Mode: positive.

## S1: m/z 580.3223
1) [107.0854,129] C8H11+
2) [133.1011,63] C10H13+
3) [159.1168,467] C12H15+
4) [161.1324,69] C12H17+
5) [172.0881,91]
6) [185.0596,62] C12H9O2+
7) [187.1116,596] C13H15O+
8) [188.1148,45]
9) [217.0858,57] C13H13O3+
10) [282.1122,65] C17H16NO3+
11) [302.1384,112] C17H20NO4+
12) [314.1384,109] C18H20NO4+
13) [330.1333,110] C18H20NO5+
14) [376.1751,72] C20H26NO6+
15) [378.2061,88]
16) [388.1904,140]
17) [420.2166,633] C26H30NO4+ loss of C3H16N2O5
18) [421.2199,118]
19) [438.2272,999] C26H32NO5+ loss of C3H14N2O4
20) [439.2305,196]
21) [452.2429,59] C27H34NO5+ loss of C2H12N2O4
22) [470.2534,50] C27H36NO6+ loss of C2H10N2O3
Identity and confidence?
Ion C29H46N3O9+, likely [M+NH4]+ of C29H42N2O9; structure open. This ion alone may not settle the call. Eluted at 4.0 min.

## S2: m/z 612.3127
1) [107.0855,672] C8H11+
2) [109.1013,61] C8H13+
3) [111.0440,130] C6H7O2+
4) [113.0597,66] C6H9O2+
5) [119.0855,210] C9H11+
6) [121.1011,61] C9H13+
7) [131.0856,91] C10H11+
8) [133.1012,139] C10H13+
9) [135.1167,92] C10H15+
10) [149.1326,48] C11H17+
11) [159.1168,475] C12H15+
12) [177.1274,588] C12H17O+
13) [187.1117,213] C13H15O+
14) [205.1223,408] C13H17O2+
15) [206.0810,70] C11H12NO3+
16) [238.1072,71] C12H16NO4+
17) [262.0709,48]
18) [266.1022,291]
19) [316.1178,61]
20) [344.1130,57] C18H18NO6+
21) [376.1390,999]
22) [377.1425,131]
What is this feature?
Ion formula probably C30H42N7O7+. This ion alone may not settle the call. Eluted at 4.1 min.

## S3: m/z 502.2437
1) [105.0698,85] C8H9+
2) [107.0855,999] C8H11+
3) [108.0889,51]
4) [109.1012,51] C8H13+
5) [111.0440,216] C6H7O2+
6) [119.0855,645] C9H11+
7) [123.0804,40]
8) [131.0854,186] C10H11+
9) [133.1010,94] C10H13+
10) [135.0803,60] C9H11O+
11) [135.1168,289] C10H15+
12) [149.1323,59] C11H17+
13) [159.1168,756] C12H15+
14) [160.1201,58]
15) [172.0881,72]
16) [177.1273,802] C12H17O+
17) [178.1306,53]
18) [187.1116,312] C13H15O+
19) [205.1222,419] C13H17O2+
20) [206.0817,41] C11H12NO3+
21) [238.1068,57] C12H16NO4+
22) [266.1021,152] C13H16NO5+
What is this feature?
Ion formula probably C27H36NO8+. This ion alone may not settle the call. Eluted at 4.2 min.

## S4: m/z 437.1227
1) [141.0181,188] C6H5O4+
2) [215.0856,16]
3) [243.0802,32]
4) [257.0959,51] C19H13O+ loss of C5H8O7
5) [259.0753,17]
6) [261.0909,346] C18H13O2+ loss of C6H8O6
7) [262.0967,56]
8) [263.1064,21]
9) [273.0908,23]
10) [275.1064,73] C19H15O2+ loss of C5H6O6
11) [277.0858,303] C18H13O3+ loss of C6H8O5
12) [278.0898,38]
13) [279.1014,105] C18H15O3+ loss of C6H6O5
14) [280.1048,16]
15) [285.0908,267] C20H13O2+ loss of C4H8O6
16) [286.0942,35]
17) [289.0857,999] C19H13O3+ loss of C5H8O5
18) [290.0890,124]
19) [303.1013,74] C20H15O3+ loss of C4H6O5
20) [318.0882,17]
21) [321.1118,41] C20H17O4+ loss of C4H4O4
22) [355.0961,22]
Identity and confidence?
Ion C24H21O8+, likely [M+H]+ of C24H20O8; structure open. Class: Benzene and substituted derivatives. Eluted at 4.2 min.
Ranked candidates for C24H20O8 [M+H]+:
  Terfestatin C, O=C(O)C1=CC(O)C(O)C(Oc2c(-c3ccccc3)cc(O)c(-c3ccccc3)c2O)O1: 0.08
  O=C(O)C1=CC(O)C(O)C(Oc2cc(-c3ccccc3)c(O)c(O)c2-c2ccccc2)O1 (in silico): 0.06
  other: 0.86

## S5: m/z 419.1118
1) [141.0181,147] C6H5O4+
2) [183.0441,15]
3) [215.0853,21]
4) [233.0959,11]
5) [243.0803,32]
6) [259.0751,13]
7) [261.0909,229] C18H13O2+ loss of C6H6O5
8) [262.0971,33]
9) [273.0911,19]
10) [277.0858,123] C18H13O3+ loss of C6H6O4
11) [278.0905,16]
12) [279.1013,16]
13) [289.0857,999] C19H13O3+ loss of C5H6O4
14) [290.0891,121]
15) [313.0859,18]
16) [318.0883,22]
17) [355.0963,25]
Best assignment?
Ion formula probably C24H19O7+. This ion alone may not settle the call. Eluted at 4.2 min.

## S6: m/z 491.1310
1) [101.9616,18]
2) [107.0856,21]
3) [109.0646,29]
4) [111.9659,23]
5) [119.1102,19]
6) [123.0803,50] C8H11O+
7) [125.0594,25]
8) [148.0827,19]
9) [159.1169,42] C12H15+
10) [169.0853,29]
11) [174.9479,24]
12) [181.0101,46] C6H6NaO5+
13) [189.9193,20]
14) [197.0775,21]
15) [199.0212,160] C6H8NaO6+
16) [211.1481,22]
17) [272.2087,20]
18) [315.0989,999] C19H16NaO3+ loss of C6H8O6
19) [316.1017,131]
20) [356.1259,45]
21) [456.2413,27]
22) [491.1318,42] precursor
Annotation?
[M+Na]+ of C25H24O9; probably Echoside B, COc1c(-c2ccccc2)cc(OC2OC(C(=O)O)C(O)C(O)C2O)c(-c2ccccc2)c1O or a near isomer. Eluted at 4.4 min.
Ranked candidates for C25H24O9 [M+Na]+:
  Echoside B, COc1c(-c2ccccc2)cc(OC2OC(C(=O)O)C(O)C(O)C2O)c(-c2ccccc2)c1O: 0.15
  other: 0.85

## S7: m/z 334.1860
1) [101.0597,835] C5H9O2+
2) [109.0648,304] C7H9O+
3) [111.0440,234] C6H7O2+
4) [111.0804,319] C7H11O+
5) [113.0596,999] C6H9O2+
6) [115.0753,446] C6H11O2+
7) [121.0646,109] C8H9O+
8) [123.0803,388] C8H11O+
9) [125.0595,162] C7H9O2+
10) [127.0754,124] C7H11O2+
11) [131.0702,519] C6H11O3+
12) [137.0960,176] C9H13O+ loss of C6H15NO6
13) [139.0754,133] C8H11O2+ loss of C7H17NO5
14) [141.0908,143] C8H13O2+ loss of C7H15NO5
15) [149.0596,371] C9H9O2+ loss of C6H19NO5
16) [155.1066,100] C9H15O2+ loss of C6H13NO5
17) [165.0909,73] C10H13O2+ loss of C5H15NO5
18) [167.0702,86] C9H11O3+ loss of C6H17NO4
19) [169.0858,410] C9H13O3+ loss of C6H15NO4
20) [171.1014,124] C9H15O3+ loss of C6H13NO4
21) [293.1360,110]
22) [334.1859,84] precursor
Identity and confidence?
Ion C15H28NO7+, likely [M+NH4]+ of C15H24O7; structure open. Eluted at 4.5 min.

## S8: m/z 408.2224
1) [101.0597,652] C5H9O2+
2) [109.0648,502] C7H9O+
3) [109.1011,188] C8H13+
4) [111.0441,332] C6H7O2+
5) [111.0803,363] C7H11O+
6) [113.0596,999] C6H9O2+
7) [115.0753,765] C6H11O2+
8) [121.1012,189] C9H13+
9) [123.0803,537] C8H11O+
10) [125.0594,202] C7H9O2+
11) [127.0752,152] C7H11O2+
12) [131.0702,413] C6H11O3+
13) [137.0959,184] C9H13O+
14) [139.1117,70] C9H15O+
15) [141.0907,130] C8H13O2+
16) [145.0494,157] C6H9O4+
17) [155.1064,167] C9H15O2+
18) [157.0858,78] C8H13O3+
19) [165.0907,117] C10H13O2+
20) [169.0859,362] C9H13O3+
21) [171.1013,188] C9H15O3+
22) [181.1223,69] C11H17O2+
Annotation?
Ion C18H34NO9+, likely [M+NH4]+ of C18H30O9; structure open. Eluted at 4.7 min.

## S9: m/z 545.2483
1) [107.0855,728] C8H11+
2) [109.0648,220] C7H9O+
3) [159.0803,183] C11H11O+
4) [159.1168,999] C12H15+
5) [185.0961,144] C13H13O+
6) [187.1116,755] C13H15O+
7) [214.1224,190] C14H16NO+
8) [262.0707,476] C13H12NO5+
9) [264.0863,193] C13H14NO5+
10) [276.0864,228] C14H14NO5+
11) [284.0915,177] C16H14NO4+
12) [298.1072,173] C17H16NO4+
13) [316.1172,197] C17H18NO5+
14) [328.1183,149] C18H18NO5+
15) [344.1126,212] C18H18NO6+
16) [368.1491,185] C21H22NO5+ loss of C7H15NO4
17) [374.1747,149]
18) [376.1381,352] C19H22NO7+ loss of C9H15NO2
19) [406.2008,180] C25H28NO4+ loss of C3H9NO5
20) [424.2116,252] C25H30NO5+ loss of C3H7NO4
21) [434.1963,390] C26H28NO5+ loss of C2H9NO4
22) [452.2064,845] C26H30NO6+ loss of C2H7NO3
Identity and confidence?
Tentatively COC1C=CC=C(C)C(=O)NC2=CC(=O)C(=O)C(=C2O)C2OC(C(C)C=C(C)C1OC(N)=O)C(OC)CC2C or a related isomer (C28H36N2O9, [M+H]+). Eluted at 4.8 min.

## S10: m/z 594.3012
1) [107.0854,949] C8H11+
2) [159.1167,988] C12H15+
3) [172.0881,130] C12H12O+•
4) [187.1115,681] C13H15O+
5) [191.1428,203] C13H19O+
6) [214.1224,172] C14H16NO+
7) [242.1173,126] C15H16NO2+
8) [262.0709,275] C13H12NO5+
9) [264.0865,179] C13H14NO5+
10) [276.0865,134] C14H14NO5+
11) [316.1176,200] C17H18NO5+
12) [344.1125,223] C18H18NO6+
13) [350.1384,126]
14) [358.1280,138] C19H20NO6+
15) [368.1490,207]
16) [376.1387,999] C19H22NO7+
17) [377.1419,128]
18) [424.2113,119] C22H32O8+•
19) [434.1958,359] C26H28NO5+ loss of C3H16N2O5
20) [452.2063,830] C26H30NO6+ loss of C3H14N2O4
21) [453.2097,134]
22) [484.2327,157] C27H34NO7+ loss of C2H10N2O3
Identity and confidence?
Ion C29H44N3O10+, likely [M+NH4]+ of C29H40N2O10; structure open. Eluted at 4.8 min.

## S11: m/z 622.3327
1) [107.0854,866] C8H11+
2) [159.1168,865] C12H15+
3) [187.1116,713] C13H15O+
4) [191.1427,205] C13H19O+
5) [214.1224,164] C14H16NO+
6) [242.1172,143] C15H16NO2+
7) [262.0711,264] C13H12NO5+
8) [264.0865,190] C13H14NO5+
9) [316.1180,190] C17H18NO5+
10) [344.1130,225] C18H18NO6+
11) [346.1284,147] C18H20NO6+
12) [358.1280,150] C19H20NO6+
13) [368.1492,242]
14) [376.1387,999] C19H22NO7+
15) [377.1418,146]
16) [434.1961,392]
17) [452.2064,953] C23H32O9+•
18) [453.2096,209]
19) [466.2218,159] C24H34O9+•
20) [484.2328,204]
21) [560.2222,146]
22) [561.2262,251]
Identity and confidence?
Ion formula probably C31H48N3O10+. Eluted at 4.8 min.
Ranked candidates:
  COC1C=CC=C(C)C(=O)Nc2cc(O)c(NCC(O)CO)c(c2O)CC(C)CC(OC)C(O)C(C)C=C(C)C1OC(N)=O as [M+H]+: 0.25
  COC1=C2C(=O)C(=CC1=O)NC(=O)C(C)=CC=CC(OC)C(OC(N)=O)C(C)=CC(C)C(OC)C(OC)CC(C)C2OC as [M+NH4]+: 0.04
  other: 0.71

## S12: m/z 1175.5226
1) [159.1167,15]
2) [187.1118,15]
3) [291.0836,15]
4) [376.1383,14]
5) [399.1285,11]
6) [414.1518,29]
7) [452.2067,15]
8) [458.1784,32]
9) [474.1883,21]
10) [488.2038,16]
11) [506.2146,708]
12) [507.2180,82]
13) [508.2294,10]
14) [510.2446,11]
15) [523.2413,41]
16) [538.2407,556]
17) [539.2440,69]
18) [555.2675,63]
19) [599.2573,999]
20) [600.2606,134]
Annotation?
Ion formula probably C58H80N4NaO20+. This ion alone may not settle the call. Some main peaks are unassigned, so the spectrum may be mixed. Eluted at 4.8 min.

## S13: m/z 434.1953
1) [101.0596,87] C5H9O2+
2) [109.0648,77] C7H9O+
3) [111.0803,119] C7H11O+
4) [113.0596,128] C6H9O2+
5) [116.0702,71] C5H10NO2+
6) [121.1012,74] C9H13+
7) [123.0803,227] C8H11O+
8) [155.0701,177] C8H11O3+
9) [159.1166,67] C12H15+
10) [169.0858,109] C9H13O3+
11) [223.1476,80] C17H19+
12) [251.1432,180] C18H19O+ loss of C8H9NO4
13) [262.0710,134] C13H12NO5+ loss of C13H16
14) [328.1183,105] C18H18NO5+ loss of C8H10
15) [356.1640,92] C24H22NO2+ loss of C2H6O3
16) [374.1751,76] C24H24NO3+ loss of C2H4O2
17) [384.1594,78] C25H22NO3+ loss of CH6O2
18) [388.1907,120] C25H26NO3+ loss of CH2O2
19) [402.1692,149] C25H24NO4+ loss of CH4O
20) [406.2005,144] C25H28NO4+ loss of CO
21) [416.1849,240] C26H26NO4+ loss of H2O
22) [434.1959,999] precursor
Which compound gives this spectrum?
Ion formula probably C26H28NO5+. Eluted at 4.8 min.

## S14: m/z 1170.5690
1) [107.0855,418] C8H11+
2) [159.1168,394] C12H15+
3) [187.1116,350] C13H15O+
4) [191.1428,169] C13H19O+
5) [242.1173,76] C15H16NO2+
6) [262.0709,113]
7) [264.0865,79]
8) [316.1177,80]
9) [344.1126,142]
10) [346.1281,89]
11) [358.1280,99]
12) [368.1490,158]
13) [374.1752,69]
14) [376.1388,807]
15) [392.1856,80]
16) [406.2012,88]
17) [424.2115,114]
18) [434.1960,320]
19) [452.2064,999]
20) [453.2098,106]
21) [466.2222,187]
22) [484.2327,325]
What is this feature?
Ion C58H84N5O20+, likely [2M+NH4]+ of C29H40N2O10; structure open. This ion alone may not settle the call. Eluted at 4.8 min.

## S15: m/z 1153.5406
1) [107.0855,932] C8H11+
2) [159.1169,707] C12H15+
3) [187.1117,685] C13H15O+
4) [214.1227,171] C14H16NO+
5) [242.1174,150] C15H16NO2+
6) [262.0713,212] C13H12NO5+
7) [264.0867,146] C13H14NO5+
8) [276.0867,137] C14H14NO5+
9) [316.1179,170] C17H18NO5+
10) [344.1127,221] C18H18NO6+
11) [346.1284,180] C18H20NO6+
12) [358.1287,158] C19H20NO6+
13) [368.1484,196] C21H22NO5+
14) [370.1661,125] C21H24NO5+
15) [374.1757,153]
16) [376.1388,999] C19H22NO7+
17) [406.2014,164]
18) [424.2126,132] C25H30NO5+
19) [434.1963,361]
20) [452.2067,896]
21) [466.2223,220]
22) [484.2325,265] C27H34NO7+
Best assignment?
Ion formula probably C58H81N4O20+. This ion alone may not settle the call. Eluted at 4.8 min.

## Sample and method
Sample origin: Streptomyces sp.
Acquired on: Q Exactive
This injection: method: C18 reversed phase, positive mode DDA, Q Exactive; extract: methanol; material: culture extract; time: 14 days; medium: ISP-2 agar
Project: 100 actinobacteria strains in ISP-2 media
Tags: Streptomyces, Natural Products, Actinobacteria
